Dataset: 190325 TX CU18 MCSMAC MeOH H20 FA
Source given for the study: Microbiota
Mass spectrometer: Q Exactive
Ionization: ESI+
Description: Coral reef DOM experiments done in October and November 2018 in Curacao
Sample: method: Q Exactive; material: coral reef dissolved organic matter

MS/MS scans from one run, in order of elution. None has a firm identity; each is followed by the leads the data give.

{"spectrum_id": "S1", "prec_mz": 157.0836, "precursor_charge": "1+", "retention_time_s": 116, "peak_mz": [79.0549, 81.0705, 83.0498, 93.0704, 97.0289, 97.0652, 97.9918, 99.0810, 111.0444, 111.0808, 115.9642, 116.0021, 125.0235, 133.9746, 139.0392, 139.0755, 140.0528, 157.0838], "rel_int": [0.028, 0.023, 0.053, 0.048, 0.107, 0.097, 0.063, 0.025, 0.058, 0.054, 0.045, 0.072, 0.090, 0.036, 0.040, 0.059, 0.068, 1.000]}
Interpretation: By mass alone: 111.0444 C6H7O2+, 97.0289 C5H5O2+, 83.0498 C5H7O+. No confident formula. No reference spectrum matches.

{"spectrum_id": "S2", "prec_mz": 206.1176, "precursor_charge": "1+", "retention_time_s": 118, "peak_mz": [76.0763, 102.0552, 113.0600, 116.0530, 118.0866, 119.0494, 133.0284, 133.0646, 141.9785, 146.0604, 160.1114, 162.0910, 174.1016, 178.1216, 188.0691, 188.1063, 188.1302, 206.1173], "rel_int": [0.070, 0.025, 0.010, 0.011, 0.023, 0.014, 0.074, 0.011, 0.017, 0.012, 0.030, 0.011, 0.016, 0.015, 0.021, 0.038, 0.020, 1.000], "assignment": ["C3H10NO+ (loss of C9H6O)", "C4H8NO2+ (loss of C8H8)", "C6H9O2+ (loss of C6H7N)", "", "C5H12NO2+ (loss of C7H4)", "C8H7O+ (loss of C4H9NO)", "C8H5O2+ (loss of C4H11N)", "C9H9O+ (loss of C3H7NO)", "", "C9H8NO+ (loss of C3H8O)", "", "C10H12NO+ (loss of C2H4O)", "", "", "", "", "", "precursor"]}
Interpretation: Ion C12H16NO2+, likely [M+H]+ of C12H15NO2; structure open.

{"spectrum_id": "S3", "prec_mz": 292.1543, "retention_time_s": 118, "peak_mz": [83.0499, 96.0812, 98.0607, 110.0606, 111.0444, 115.0396, 124.0759, 206.0810, 246.1105, 246.1503, 247.1089, 264.1255, 274.1091, 274.1447, 274.1806, 275.1039, 275.1406, 292.1551], "rel_int": [0.008, 0.015, 0.008, 0.010, 0.009, 0.008, 0.012, 0.008, 0.015, 0.011, 0.011, 0.009, 0.021, 0.054, 0.009, 0.009, 0.013, 1.000], "assignment": ["C5H7O+", "C6H10N+ (loss of C10H12O4)", "C5H8NO+ (loss of C11H14O3)", "C6H8NO+ (loss of C10H14O3)", "C6H7O2+ (loss of C10H15NO2)", "C5H7O3+ (loss of C11H15NO)", "C7H10NO+ (loss of C9H12O3)", "C11H12NO3+ (loss of C5H10O)", "", "C15H20NO2+ (loss of CH2O2)", "", "", "", "C16H20NO3+ (loss of H2O)", "", "", "", "precursor"]}
Interpretation: Ion C16H22NO4+, likely [M+H]+ of C16H21NO4; structure open.

{"spectrum_id": "S4", "prec_mz": 325.1391, "precursor_charge": "1+", "retention_time_s": 121, "peak_mz": [122.0715, 140.0704, 168.0653, 209.0923, 218.1173, 237.0881, 261.1208, 262.1080, 265.1162, 279.0958, 279.1337, 280.1182, 289.1185, 293.1444, 307.0916, 307.1293, 308.1138, 325.1404], "rel_int": [0.037, 0.085, 0.066, 0.038, 0.068, 0.131, 0.055, 0.051, 0.047, 0.041, 0.107, 0.056, 0.211, 0.039, 0.095, 0.419, 0.095, 1.000], "assignment": ["", "C7H10NO2+ (loss of C8H11NO4)", "C8H10NO3+ (loss of C7H11NO3)", "C10H13N2O3+ (loss of C5H8O3)", "C13H16NO2+ (loss of C2H5NO4)", "C11H13N2O4+ (loss of C4H8O2)", "", "C14H16NO4+ (loss of CH5NO2)", "", "", "C14H19N2O4+ (loss of CH2O2)", "C14H18NO5+ (loss of CH3NO)", "C15H17N2O4+ (loss of 2 H2O)", "", "", "C15H19N2O5+ (loss of H2O)", "C15H18NO6+ (loss of NH3)", "precursor"]}
Interpretation: Ion C15H21N2O6+, likely [M+H]+ of C15H20N2O6; structure open.

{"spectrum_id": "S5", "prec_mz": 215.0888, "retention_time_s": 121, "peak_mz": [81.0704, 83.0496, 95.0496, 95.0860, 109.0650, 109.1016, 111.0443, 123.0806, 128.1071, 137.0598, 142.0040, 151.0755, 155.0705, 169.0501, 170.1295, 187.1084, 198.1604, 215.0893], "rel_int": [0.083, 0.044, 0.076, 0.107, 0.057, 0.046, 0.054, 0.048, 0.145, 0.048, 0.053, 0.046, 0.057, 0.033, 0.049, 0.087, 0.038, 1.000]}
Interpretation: By mass alone: 169.0501 C8H9O4+. No confident formula. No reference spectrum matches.

{"spectrum_id": "S6", "prec_mz": 306.1697, "precursor_charge": "1+", "retention_time_s": 124, "peak_mz": [87.0446, 88.0764, 96.0812, 98.0604, 121.0288, 126.0550, 130.0862, 139.0389, 181.0491, 228.1382, 247.0706, 256.1351, 274.1463, 288.0141, 288.1237, 288.1602, 289.1192, 306.1702], "rel_int": [0.022, 0.009, 0.082, 0.010, 0.013, 0.008, 0.041, 0.007, 0.015, 0.010, 0.011, 0.015, 0.090, 0.007, 0.013, 0.013, 0.008, 1.000], "assignment": ["C4H7O2+", "C4H10NO+", "C6H10N+", "C5H8NO+", "C7H5O2+ (loss of C10H19NO2)", "C6H8NO2+ (loss of C11H16O2)", "C6H12NO2+ (loss of C11H12O2)", "C7H7O3+ (loss of C10H17NO)", "C9H9O4+ (loss of C8H15N)", "C15H18NO+ (loss of C2H6O3)", "", "", "", "", "", "C17H22NO3+ (loss of H2O)", "", "precursor"]}
Interpretation: Composition C17H24NO4+; not identified further.

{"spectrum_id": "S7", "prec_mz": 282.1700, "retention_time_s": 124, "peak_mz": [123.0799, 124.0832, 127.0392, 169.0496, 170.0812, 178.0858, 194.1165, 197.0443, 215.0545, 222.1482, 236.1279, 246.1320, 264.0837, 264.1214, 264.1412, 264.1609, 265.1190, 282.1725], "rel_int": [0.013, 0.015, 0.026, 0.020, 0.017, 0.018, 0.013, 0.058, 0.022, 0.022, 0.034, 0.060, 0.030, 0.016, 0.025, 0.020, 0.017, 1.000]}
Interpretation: Losses from the precursor: H2O to 264.1609, C2H6O to 236.1279. By mass alone: 170.0812 C8H12NO3+, 127.0392 C6H7O3+. No confident formula. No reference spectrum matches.

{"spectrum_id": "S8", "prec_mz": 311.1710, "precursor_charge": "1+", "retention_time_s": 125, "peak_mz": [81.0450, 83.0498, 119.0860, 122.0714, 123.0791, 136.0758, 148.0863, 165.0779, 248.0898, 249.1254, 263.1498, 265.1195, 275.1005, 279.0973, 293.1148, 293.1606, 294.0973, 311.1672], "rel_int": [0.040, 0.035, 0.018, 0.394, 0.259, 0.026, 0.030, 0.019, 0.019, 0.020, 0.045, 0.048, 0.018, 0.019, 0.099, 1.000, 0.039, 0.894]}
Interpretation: Losses from the precursor: H2O to 293.1606. By mass alone: 122.0714 C6H8N3+. Formula candidates: C14H23N4O4+ (51% of fragment height). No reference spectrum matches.

{"spectrum_id": "S9", "prec_mz": 217.0504, "precursor_charge": "1+", "retention_time_s": 126, "peak_mz": [83.0499, 95.0497, 97.0651, 97.1018, 101.0600, 111.0444, 124.0498, 125.0600, 125.0962, 126.0288, 139.0386, 153.0522, 155.0702, 156.0895, 173.0820, 189.0689, 193.9472, 217.0501], "rel_int": [0.029, 0.029, 0.031, 0.028, 0.032, 0.083, 0.042, 0.026, 0.032, 0.041, 0.026, 1.000, 0.060, 0.042, 0.052, 0.103, 0.036, 0.710], "assignment": ["", "", "", "", "", "C6H7O2+ (loss of CH7NaO2S)", "", "", "", "", "", "C6H10NaO3+ (loss of CH4OS)", "", "", "", "", "", "precursor"]}
Interpretation: Ion C7H14NaO4S+, likely [M+Na]+ of C7H14O4S; structure open. Another ion of the same compound would help confirm this.

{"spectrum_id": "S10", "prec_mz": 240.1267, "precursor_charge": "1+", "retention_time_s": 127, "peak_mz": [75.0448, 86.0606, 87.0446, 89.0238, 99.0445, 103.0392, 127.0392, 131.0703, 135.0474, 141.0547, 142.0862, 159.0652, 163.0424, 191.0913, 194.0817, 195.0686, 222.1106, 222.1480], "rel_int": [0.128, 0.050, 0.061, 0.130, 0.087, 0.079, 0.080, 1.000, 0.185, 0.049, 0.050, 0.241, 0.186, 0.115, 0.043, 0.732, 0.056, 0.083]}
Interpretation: Losses from the precursor: C2H7N to 195.0686. Formula candidates: C9H22NO4S+ (67% of fragment height). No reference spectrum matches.

{"spectrum_id": "S11", "prec_mz": 323.1236, "precursor_charge": "1+", "retention_time_s": 129, "peak_mz": [83.0497, 85.0290, 99.0444, 111.0443, 126.0553, 138.0549, 139.0392, 139.0583, 168.0650, 259.1045, 261.1328, 277.1175, 279.1335, 287.1013, 305.1123, 305.1493, 306.0974, 323.1236], "rel_int": [0.046, 0.045, 0.055, 0.051, 0.045, 0.064, 0.044, 0.063, 0.044, 0.053, 0.107, 0.137, 0.049, 0.087, 0.281, 0.192, 0.086, 1.000], "assignment": ["C5H7O+", "C4H5O2+", "C5H7O2+", "C6H7O2+", "C6H8NO2+ (loss of C9H11NO4)", "C7H8NO2+ (loss of C8H11NO4)", "C7H7O3+ (loss of C8H12N2O3)", "", "C8H10NO3+ (loss of C7H9NO3)", "", "", "", "", "", "", "", "C15H16NO6+ (loss of NH3)", "precursor"]}
Interpretation: Tentative composition C15H19N2O6+. This spectrum alone may not be enough to confirm it.

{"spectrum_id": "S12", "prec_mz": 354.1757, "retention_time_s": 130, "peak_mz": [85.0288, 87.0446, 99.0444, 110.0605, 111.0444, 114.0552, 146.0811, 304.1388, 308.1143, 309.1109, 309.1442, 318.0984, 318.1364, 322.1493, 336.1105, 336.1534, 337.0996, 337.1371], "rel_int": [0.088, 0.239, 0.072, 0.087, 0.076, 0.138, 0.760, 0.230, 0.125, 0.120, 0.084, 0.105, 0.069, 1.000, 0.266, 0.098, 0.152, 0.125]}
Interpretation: Ion C14H28NO9+, likely [M+H]+ of C14H27NO9; structure open.

{"spectrum_id": "S13", "prec_mz": 278.1385, "precursor_charge": "1+", "retention_time_s": 131, "peak_mz": [88.0763, 102.0917, 110.0603, 142.0864, 158.0813, 176.1441, 196.0966, 218.1174, 222.1599, 228.1226, 232.0962, 232.1340, 246.1122, 246.1340, 260.0917, 260.1256, 260.1651, 278.1396], "rel_int": [0.015, 0.020, 0.014, 0.034, 0.026, 0.017, 0.034, 0.016, 0.024, 0.029, 0.028, 0.019, 0.061, 0.050, 0.062, 0.032, 0.014, 1.000], "assignment": ["C4H10NO+ (loss of C11H10O3)", "C5H12NO+ (loss of C10H8O3)", "C6H8NO+ (loss of C9H12O3)", "C7H12NO2+ (loss of C8H8O2)", "C7H12NO3+ (loss of C8H8O)", "C12H18N+ (loss of C3H2O4)", "C10H14NO3+ (loss of C5H6O)", "C13H16NO2+ (loss of C2H4O2)", "", "C11H18NO4+ (loss of C4H2)", "", "C14H18NO2+ (loss of CH2O2)", "C14H16NO3+ (loss of CH4O)", "", "", "", "", "precursor"]}
Interpretation: Ion C15H20NO4+, likely [M+H]+ of C15H19NO4; structure open.

{"spectrum_id": "S14", "prec_mz": 291.1704, "precursor_charge": "1+", "retention_time_s": 133, "peak_mz": [81.0705, 83.0498, 95.0497, 114.0552, 138.0549, 139.0583, 202.1230, 209.1360, 245.0912, 245.1278, 246.1126, 247.1436, 249.1852, 273.0868, 273.1236, 273.1597, 274.1442, 291.1717], "rel_int": [0.015, 0.017, 0.017, 0.017, 0.034, 0.033, 0.025, 0.037, 0.018, 0.024, 0.022, 0.028, 0.049, 0.029, 0.080, 0.669, 0.021, 1.000], "assignment": ["", "", "", "", "C7H8NO2+ (loss of C9H15NO)", "", "", "", "", "", "", "", "", "", "", "C16H21N2O2+ (loss of H2O)", "", "precursor"]}
Interpretation: Tentative composition C16H23N2O3+.
Structure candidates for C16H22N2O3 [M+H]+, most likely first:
  Procaterol, CCC(NC(C)C)C(O)c1ccc(O)c2nc(O)ccc12, p=0.26
  something else, p=0.74

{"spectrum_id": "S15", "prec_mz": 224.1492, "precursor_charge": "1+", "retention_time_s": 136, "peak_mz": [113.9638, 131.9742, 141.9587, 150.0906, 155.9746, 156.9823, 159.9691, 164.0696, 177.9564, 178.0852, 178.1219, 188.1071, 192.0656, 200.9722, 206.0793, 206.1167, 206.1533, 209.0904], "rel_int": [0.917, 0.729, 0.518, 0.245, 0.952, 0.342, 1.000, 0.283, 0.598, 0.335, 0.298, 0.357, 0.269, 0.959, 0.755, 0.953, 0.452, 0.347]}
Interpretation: No confident formula. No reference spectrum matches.
